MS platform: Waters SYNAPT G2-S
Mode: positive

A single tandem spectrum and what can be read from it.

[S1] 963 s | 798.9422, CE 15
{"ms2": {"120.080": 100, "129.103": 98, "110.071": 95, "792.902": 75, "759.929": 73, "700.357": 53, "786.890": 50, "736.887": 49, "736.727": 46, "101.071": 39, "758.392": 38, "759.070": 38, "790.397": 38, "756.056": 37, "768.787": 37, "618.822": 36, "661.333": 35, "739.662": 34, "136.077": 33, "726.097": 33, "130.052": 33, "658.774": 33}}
By mass alone: 129.103 C6H13N2O+, 110.071 C5H8N3+, 101.071 C4H9N2O+. Often a marker: 110.071 (histidine immonium); isomers are possible. The spectrum may be mixed.
